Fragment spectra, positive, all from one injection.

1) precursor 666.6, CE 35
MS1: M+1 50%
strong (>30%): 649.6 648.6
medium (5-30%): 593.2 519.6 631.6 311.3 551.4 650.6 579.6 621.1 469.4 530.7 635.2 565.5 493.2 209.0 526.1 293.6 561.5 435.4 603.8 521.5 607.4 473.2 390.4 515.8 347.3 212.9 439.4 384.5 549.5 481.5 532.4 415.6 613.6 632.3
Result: Tentative composition C41H80NO5+. The call may need more than this one scan. RT 94.0 min.

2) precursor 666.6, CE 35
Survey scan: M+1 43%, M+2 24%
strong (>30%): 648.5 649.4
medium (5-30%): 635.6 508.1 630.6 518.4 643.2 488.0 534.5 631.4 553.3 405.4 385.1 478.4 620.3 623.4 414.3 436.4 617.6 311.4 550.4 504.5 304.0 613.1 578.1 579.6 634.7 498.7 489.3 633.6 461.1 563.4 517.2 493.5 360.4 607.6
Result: Tentative composition C41H80NO5+. The call may need more than this one scan. RT 94.1 min.

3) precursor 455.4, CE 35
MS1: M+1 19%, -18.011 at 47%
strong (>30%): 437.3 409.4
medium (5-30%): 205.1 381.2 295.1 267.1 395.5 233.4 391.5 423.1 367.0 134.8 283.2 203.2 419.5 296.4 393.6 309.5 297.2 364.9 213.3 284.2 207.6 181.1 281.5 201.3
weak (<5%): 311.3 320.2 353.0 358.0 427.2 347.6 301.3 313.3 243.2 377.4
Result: Tentative composition C30H47O3+. The call may need more than this one scan. RT 94.6 min.

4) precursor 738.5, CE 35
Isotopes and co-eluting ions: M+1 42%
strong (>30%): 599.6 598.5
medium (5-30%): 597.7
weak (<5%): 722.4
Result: Tentative composition C39H74NNaO8P+. The call may need more than this one scan. RT 94.5 min.

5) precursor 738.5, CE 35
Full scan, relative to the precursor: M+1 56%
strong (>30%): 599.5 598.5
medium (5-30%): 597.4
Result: Tentative composition C41H73NO8P+. The call may need more than this one scan. RT 94.4 min.

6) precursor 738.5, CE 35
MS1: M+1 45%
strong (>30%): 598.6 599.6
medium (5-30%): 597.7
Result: Tentative composition C41H73NO8P+. The call may need more than this one scan. RT 95.7 min.

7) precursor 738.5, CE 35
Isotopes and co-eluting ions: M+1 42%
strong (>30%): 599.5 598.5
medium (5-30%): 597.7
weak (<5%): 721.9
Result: Tentative composition C41H73NO8P+. The call may need more than this one scan. RT 95.2 min.

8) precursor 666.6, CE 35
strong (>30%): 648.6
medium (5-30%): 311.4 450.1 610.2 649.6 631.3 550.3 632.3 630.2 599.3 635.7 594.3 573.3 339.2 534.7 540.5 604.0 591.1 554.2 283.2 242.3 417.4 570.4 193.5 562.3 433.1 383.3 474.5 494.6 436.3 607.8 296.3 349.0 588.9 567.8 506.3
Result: Tentative composition C41H80NO5+. The call may need more than this one scan. RT 95.9 min.

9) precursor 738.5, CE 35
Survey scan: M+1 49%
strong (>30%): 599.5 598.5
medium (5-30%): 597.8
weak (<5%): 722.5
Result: Tentative composition C39H74NNaO8P+. The call may need more than this one scan. RT 96.3 min.

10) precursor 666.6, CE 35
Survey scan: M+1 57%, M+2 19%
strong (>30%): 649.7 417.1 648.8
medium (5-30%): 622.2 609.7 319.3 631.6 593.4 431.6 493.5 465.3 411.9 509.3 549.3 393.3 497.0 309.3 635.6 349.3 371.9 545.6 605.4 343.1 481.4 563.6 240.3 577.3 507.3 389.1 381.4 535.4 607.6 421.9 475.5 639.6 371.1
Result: Tentative composition C41H80NO5+. The call may need more than this one scan. RT 95.8 min.

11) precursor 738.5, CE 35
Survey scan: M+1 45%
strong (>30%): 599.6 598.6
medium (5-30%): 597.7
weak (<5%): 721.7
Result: Tentative composition C41H73NO8P+. The call may need more than this one scan. RT 95.8 min.

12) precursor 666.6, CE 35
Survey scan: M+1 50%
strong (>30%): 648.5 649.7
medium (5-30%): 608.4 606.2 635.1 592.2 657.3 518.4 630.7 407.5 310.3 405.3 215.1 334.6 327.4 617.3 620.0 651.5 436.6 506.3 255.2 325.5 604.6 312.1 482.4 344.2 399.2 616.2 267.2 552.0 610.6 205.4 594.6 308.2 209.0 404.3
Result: Tentative composition C41H80NO5+. The call may need more than this one scan. RT 94.0 min.

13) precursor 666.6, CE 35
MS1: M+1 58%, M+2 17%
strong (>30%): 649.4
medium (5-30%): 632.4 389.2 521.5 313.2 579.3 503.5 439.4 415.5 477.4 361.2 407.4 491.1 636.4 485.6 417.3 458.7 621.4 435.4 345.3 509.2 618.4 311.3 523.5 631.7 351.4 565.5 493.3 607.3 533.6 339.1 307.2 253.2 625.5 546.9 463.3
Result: Tentative composition C41H80NO5+. The call may need more than this one scan. RT 95.2 min.

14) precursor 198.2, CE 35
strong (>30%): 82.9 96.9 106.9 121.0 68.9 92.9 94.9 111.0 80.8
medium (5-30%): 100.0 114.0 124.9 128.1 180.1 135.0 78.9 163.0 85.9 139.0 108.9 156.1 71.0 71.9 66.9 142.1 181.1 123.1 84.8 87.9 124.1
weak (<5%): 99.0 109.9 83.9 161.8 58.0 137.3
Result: Tentative composition C12H24NO+. The call may need more than this one scan. RT 95.3 min.

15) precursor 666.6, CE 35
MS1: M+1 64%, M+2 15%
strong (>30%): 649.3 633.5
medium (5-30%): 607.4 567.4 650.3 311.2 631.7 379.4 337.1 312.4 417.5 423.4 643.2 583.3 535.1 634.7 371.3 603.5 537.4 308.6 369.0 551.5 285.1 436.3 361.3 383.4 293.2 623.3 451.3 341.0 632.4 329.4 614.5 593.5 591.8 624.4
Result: Tentative composition C41H80NO5+. The call may need more than this one scan. RT 93.6 min.

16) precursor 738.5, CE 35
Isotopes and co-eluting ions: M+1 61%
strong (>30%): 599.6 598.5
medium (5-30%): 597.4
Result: Tentative composition C41H73NO8P+. The call may need more than this one scan. RT 96.3 min.

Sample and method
The study covers: Daucus carota, Capsicum annuum, Malus pumila, Brassica oleracea var. italica
Acquired on: LTQ-FT (Thermo Fisher Scientific)
Run details: tissue: fruit; organism: Malus pumila; isolate: KDRI2022_SE62_KP001
Title: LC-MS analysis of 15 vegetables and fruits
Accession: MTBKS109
